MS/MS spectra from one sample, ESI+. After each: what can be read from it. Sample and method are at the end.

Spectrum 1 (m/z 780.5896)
196.0725 100 C6H15NO4P+
184.0727 93
780.5860 20 C45H83NO7P+ (precursor)
98.0956 12 C6H12N+
146.9809 5
Annotation: Best ion formula, uncertain: C45H83NO7P+. Eluted at 16.5 min.

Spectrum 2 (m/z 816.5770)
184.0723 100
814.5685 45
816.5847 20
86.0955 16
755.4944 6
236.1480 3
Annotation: Best ion formula, uncertain: C46H82NNaO7P+. What was isolated is the M+2 isotope of that ion. Confidence 0.60. Eluted at 19.6 min.

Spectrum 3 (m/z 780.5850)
196.0731 100 C6H15NO4P+
184.0728 56
98.0958 20 C6H12N+
197.0759 8
86.0960 5 C5H12N+
264.2685 5 C18H34N+
780.5854 4 C45H83NO7P+ (precursor)
Annotation: Best ion formula, uncertain: C45H83NO7P+. Likely class: Glycerophospholipids. Confidence 0.89. Eluted at 24.1 min.

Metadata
Source: Orbicella faveolata
Instrument: impact II
Preparation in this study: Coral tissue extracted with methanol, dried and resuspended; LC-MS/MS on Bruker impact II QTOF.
This injection: material: coral tissue extract; setting: ECA; treatment: epoxy; time: Summer
Study: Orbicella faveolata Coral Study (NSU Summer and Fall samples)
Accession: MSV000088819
